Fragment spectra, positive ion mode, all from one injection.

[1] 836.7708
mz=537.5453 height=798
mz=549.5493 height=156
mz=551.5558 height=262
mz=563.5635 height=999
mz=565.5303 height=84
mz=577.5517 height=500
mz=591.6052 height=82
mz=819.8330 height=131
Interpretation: Ion formula probably C52H102NO6+. This scan alone may not settle the call. RT 27.9 min.

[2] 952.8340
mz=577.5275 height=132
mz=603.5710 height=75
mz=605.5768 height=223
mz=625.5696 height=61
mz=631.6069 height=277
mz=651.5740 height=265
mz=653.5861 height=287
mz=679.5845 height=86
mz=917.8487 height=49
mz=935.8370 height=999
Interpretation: The ion is C61H110NO6+. This scan alone may not settle the call. RT 28.1 min.

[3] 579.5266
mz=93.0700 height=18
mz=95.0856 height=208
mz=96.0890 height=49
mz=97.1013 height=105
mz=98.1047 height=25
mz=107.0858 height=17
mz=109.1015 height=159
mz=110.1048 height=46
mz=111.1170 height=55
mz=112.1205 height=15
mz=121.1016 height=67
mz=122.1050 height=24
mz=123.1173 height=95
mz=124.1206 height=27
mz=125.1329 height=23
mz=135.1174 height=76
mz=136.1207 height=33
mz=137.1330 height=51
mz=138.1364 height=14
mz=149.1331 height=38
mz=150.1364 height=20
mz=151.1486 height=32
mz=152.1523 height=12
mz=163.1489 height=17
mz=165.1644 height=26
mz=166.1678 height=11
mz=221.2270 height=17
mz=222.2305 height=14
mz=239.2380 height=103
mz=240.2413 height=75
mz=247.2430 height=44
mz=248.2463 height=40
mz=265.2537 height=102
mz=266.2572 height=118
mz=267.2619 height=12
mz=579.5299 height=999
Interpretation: Low-mass fragments fit 165.1644 C12H21+, 163.1489 C12H19+, 151.1486 C11H19+, 149.1331 C11H17+, 137.1330 C10H17+, 135.1174 C10H15+, 125.1329 C9H17+, 123.1173 C9H15+, 121.1016 C9H13+, 111.1170 C8H15+, 109.1015 C8H13+, 107.0858 C8H11+, 97.1013 C7H13+, 95.0856 C7H11+, 93.0700 C7H9+. No formula scored well. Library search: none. RT 28.2 min.

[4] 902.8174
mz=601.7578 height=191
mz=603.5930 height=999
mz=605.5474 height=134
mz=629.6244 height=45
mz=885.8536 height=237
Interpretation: Ion formula probably C57H108NO6+. This scan alone may not settle the call. RT 28.2 min.

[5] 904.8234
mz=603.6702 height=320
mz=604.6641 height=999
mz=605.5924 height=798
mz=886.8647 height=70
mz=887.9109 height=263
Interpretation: The ion is C57H108NO6+. What was isolated is the M+2 isotope of that ion. RT 28.2 min.

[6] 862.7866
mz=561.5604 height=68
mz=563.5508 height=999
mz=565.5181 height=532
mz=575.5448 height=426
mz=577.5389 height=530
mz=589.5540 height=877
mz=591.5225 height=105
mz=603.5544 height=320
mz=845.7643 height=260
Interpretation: Ion formula probably C54H104NO6+. RT 28.0 min.

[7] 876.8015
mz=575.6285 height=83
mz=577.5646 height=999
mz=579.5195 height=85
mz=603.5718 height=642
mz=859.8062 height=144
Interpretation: The ion is C55H106NO6+. This scan alone may not settle the call. RT 28.3 min.

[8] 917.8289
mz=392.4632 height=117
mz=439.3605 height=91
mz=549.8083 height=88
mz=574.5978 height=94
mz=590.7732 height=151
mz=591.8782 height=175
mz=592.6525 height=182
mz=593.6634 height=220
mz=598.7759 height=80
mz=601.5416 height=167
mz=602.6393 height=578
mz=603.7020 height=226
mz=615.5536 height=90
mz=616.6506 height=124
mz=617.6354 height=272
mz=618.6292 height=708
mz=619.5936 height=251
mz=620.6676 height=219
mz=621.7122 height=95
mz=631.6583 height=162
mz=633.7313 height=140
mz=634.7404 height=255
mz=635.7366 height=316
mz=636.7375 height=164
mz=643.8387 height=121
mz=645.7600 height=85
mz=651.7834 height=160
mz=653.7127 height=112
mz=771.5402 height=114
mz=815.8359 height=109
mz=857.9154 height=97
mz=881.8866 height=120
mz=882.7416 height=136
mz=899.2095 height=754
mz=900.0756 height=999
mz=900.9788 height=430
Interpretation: Ion formula probably C57H109N2O6+. This ion alone may not settle the call. RT 28.2 min.

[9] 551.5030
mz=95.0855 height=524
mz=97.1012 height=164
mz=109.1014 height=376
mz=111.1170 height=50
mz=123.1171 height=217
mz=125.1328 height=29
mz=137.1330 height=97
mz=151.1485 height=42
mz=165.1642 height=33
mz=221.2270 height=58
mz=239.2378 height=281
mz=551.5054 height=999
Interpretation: The ion is C35H67O4+. RT 28.2 min.
Peaks:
95.0855 C7H11+
97.1012 C7H13+
109.1014 C8H13+
111.1170 C8H15+
123.1171 C9H15+
125.1328 C9H17+
137.1330 C10H17+
151.1485 C11H19+
165.1642 C12H21+
221.2270 C16H29+
239.2378 C16H31O+
551.5054 C35H67O4+ (precursor)

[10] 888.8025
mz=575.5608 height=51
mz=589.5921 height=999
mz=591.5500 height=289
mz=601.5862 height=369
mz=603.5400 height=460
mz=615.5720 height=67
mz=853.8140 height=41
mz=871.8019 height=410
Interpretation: Ion formula probably C56H106NO6+. RT 27.9 min.
Peaks:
589.5921 C40H77O2+
615.5720 C41H75O3+
871.8019 C56H105NO5+•

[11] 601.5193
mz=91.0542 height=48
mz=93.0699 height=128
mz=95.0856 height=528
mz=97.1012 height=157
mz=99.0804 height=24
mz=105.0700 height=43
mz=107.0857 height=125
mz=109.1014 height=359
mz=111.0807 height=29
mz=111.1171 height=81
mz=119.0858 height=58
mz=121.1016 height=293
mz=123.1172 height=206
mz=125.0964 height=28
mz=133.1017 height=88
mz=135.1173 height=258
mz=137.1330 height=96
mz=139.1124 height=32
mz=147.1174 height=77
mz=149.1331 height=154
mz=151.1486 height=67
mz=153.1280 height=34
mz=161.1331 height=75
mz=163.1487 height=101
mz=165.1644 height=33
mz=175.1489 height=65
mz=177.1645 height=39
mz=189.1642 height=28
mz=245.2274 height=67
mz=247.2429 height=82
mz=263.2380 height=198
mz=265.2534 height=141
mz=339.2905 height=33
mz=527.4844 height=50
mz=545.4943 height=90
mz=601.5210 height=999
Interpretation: Ion formula probably C39H69O4+. RT 27.9 min.
Peaks:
91.0542 C7H7+
93.0699 C7H9+
95.0856 C7H11+
97.1012 C7H13+
99.0804 C6H11O+
105.0700 C8H9+
107.0857 C8H11+
109.1014 C8H13+
111.0807 C7H11O+
111.1171 C8H15+
119.0858 C9H11+
121.1016 C9H13+
123.1172 C9H15+
125.0964 C8H13O+
133.1017 C10H13+
135.1173 C10H15+
137.1330 C10H17+
139.1124 C9H15O+
147.1174 C11H15+
149.1331 C11H17+
151.1486 C11H19+
153.1280 C10H17O+
161.1331 C12H17+
163.1487 C12H19+
165.1644 C12H21+
175.1489 C13H19+
177.1645 C13H21+
189.1642 C14H21+
245.2274 C18H29+
247.2429 C18H31+
263.2380 C18H31O+
265.2534 C18H33O+
339.2905 C21H39O3+
527.4844 C36H63O2+ (C3H6O2 lost)
545.4943 C36H65O3+ (C3H4O lost)
601.5210 C39H69O4+ (precursor)

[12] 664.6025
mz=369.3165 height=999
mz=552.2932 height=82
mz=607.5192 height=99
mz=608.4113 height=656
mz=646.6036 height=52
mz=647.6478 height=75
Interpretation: A weak lead: CE 18:3, C45H74O2, [M+NH4]+. This scan alone may not settle the call. RT 28.0 min.
Peaks:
369.3165 C26H41O+

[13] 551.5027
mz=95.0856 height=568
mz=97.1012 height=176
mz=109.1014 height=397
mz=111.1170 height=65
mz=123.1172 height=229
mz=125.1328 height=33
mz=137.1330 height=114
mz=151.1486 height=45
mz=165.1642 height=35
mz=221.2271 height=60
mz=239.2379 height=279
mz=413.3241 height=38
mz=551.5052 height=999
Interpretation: The ion is C35H67O4+. RT 27.8 min.
Peaks:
95.0856 C7H11+
97.1012 C7H13+
109.1014 C8H13+
111.1170 C8H15+
123.1172 C9H15+
125.1328 C9H17+
137.1330 C10H17+
151.1486 C11H19+
165.1642 C12H21+
221.2271 C16H29+
239.2379 C16H31O+
551.5052 C35H67O4+ (precursor)

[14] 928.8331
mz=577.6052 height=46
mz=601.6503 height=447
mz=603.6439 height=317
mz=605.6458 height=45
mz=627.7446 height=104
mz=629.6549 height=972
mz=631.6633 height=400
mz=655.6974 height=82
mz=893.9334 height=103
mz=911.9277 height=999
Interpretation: Ion formula probably C59H110NO6+. RT 28.3 min.

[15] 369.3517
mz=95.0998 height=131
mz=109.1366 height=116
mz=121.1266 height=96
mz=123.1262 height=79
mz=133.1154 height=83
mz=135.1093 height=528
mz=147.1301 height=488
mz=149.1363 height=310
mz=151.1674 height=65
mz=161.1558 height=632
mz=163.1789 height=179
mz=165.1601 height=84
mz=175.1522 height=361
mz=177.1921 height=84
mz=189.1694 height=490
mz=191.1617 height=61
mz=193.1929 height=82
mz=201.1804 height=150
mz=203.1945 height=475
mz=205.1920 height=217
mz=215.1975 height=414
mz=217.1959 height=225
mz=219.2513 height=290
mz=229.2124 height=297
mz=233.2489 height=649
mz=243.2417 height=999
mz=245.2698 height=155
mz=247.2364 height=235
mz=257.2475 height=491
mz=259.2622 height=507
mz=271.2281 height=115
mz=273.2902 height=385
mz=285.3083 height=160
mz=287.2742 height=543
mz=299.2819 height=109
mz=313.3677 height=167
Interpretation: Ion formula probably C27H45+. This scan alone may not settle the call. Some main peaks are unassigned, so the spectrum may be mixed. RT 28.2 min.

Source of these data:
MS platform: LTQ Velos ETD
Run type: pooled QC
Method: LC-MS/MS lipidomics positive mode
Title: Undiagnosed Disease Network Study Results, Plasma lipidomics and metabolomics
